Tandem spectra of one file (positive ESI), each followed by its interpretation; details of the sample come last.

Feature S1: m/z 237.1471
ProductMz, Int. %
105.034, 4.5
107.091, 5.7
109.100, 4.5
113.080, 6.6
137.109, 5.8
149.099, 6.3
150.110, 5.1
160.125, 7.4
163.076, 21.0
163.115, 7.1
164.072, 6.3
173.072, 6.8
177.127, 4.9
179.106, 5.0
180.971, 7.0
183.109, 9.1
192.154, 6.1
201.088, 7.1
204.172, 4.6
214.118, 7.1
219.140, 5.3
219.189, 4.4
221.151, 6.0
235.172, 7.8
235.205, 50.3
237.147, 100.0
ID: Best ion formula, uncertain: C14H21O3+. The call may need more than this one scan. tR 328 s.

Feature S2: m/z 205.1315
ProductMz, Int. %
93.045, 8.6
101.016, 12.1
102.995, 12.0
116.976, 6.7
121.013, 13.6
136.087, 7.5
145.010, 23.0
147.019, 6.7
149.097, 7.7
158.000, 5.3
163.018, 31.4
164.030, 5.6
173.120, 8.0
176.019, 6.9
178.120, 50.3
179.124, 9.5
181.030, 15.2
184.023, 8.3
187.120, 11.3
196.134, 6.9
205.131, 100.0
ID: Losses from the precursor: HCN to 178.120. Best ion formula, uncertain: C10H18N2NaO+. This ion alone may not settle the call. tR 247 s.

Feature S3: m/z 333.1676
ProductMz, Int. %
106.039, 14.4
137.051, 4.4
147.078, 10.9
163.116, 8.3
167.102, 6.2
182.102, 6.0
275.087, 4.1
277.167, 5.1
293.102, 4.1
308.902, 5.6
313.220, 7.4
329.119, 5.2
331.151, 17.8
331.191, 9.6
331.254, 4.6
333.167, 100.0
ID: Best ion formula, uncertain: C17H26NaO5+. This ion alone may not settle the call. tR 323 s.

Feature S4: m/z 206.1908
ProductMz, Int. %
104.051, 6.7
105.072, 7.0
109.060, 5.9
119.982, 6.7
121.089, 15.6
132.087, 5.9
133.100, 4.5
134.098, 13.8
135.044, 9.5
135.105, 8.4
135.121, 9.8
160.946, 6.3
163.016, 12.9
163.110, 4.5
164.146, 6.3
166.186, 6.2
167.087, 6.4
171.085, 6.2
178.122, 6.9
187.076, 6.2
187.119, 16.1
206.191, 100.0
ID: Best ion formula, uncertain: C14H24N+. A better scan would help confirm this. tR 315 s.

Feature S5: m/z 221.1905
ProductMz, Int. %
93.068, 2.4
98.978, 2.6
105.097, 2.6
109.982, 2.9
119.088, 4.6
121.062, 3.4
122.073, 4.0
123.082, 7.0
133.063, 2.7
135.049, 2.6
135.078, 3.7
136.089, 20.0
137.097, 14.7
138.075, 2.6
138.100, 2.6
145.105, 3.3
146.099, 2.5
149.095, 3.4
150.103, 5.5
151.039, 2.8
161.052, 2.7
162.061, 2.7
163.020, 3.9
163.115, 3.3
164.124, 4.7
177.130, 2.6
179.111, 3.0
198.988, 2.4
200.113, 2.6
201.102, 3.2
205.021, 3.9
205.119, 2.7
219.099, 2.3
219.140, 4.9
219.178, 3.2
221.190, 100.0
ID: The ion is C15H25O+. tR 313 s.

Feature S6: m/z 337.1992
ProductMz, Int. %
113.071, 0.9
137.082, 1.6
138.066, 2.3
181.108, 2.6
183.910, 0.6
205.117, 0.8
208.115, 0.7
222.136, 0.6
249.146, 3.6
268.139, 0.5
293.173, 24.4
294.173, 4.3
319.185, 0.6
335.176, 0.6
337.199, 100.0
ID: [M+H]+ of C15H24N6O3, probably C1CN(c2nc(N3CCOCC3)nc(N3CCOCC3)n2)CCO1. Likely class: Triazines. Confidence 0.74. tR 262 s.
Structure candidates for C15H24N6O3 [M+H]+, most likely first: 74% C1CN(c2nc(N3CCOCC3)nc(N3CCOCC3)n2)CCO1; 4% 4-(3,5-dimorpholin-4-yl-1,2,4-triazin-6-yl)morpholine, C1CN(c2nnc(N3CCOCC3)c(N3CCOCC3)n2)CCO1; 22% none of these

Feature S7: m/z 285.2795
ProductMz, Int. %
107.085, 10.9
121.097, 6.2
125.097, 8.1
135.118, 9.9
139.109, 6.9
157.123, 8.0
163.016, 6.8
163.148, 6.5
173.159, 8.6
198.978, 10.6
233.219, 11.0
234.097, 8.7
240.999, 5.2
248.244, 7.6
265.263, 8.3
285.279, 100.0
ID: Best ion formula, uncertain: C18H37O2+. A better scan would help confirm this. tR 124 s.

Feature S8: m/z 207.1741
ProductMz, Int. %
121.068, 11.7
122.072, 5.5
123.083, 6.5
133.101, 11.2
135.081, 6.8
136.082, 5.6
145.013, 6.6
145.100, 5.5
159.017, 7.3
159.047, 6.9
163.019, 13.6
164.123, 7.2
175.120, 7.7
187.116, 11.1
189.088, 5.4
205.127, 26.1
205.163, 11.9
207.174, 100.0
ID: Best ion formula, uncertain: C14H23O+. A better scan would help confirm this. tR 291 s.

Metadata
Organism: Tunicata
Instrument: Bruker Maxis qTOF
Preparation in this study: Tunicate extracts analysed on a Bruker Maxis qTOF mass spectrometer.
Sample metadata: material: tunicate extract; method: Bruker Maxis qTOF; setting: South Africa marine collection
Dataset: South African Tunicate Collection
Accession: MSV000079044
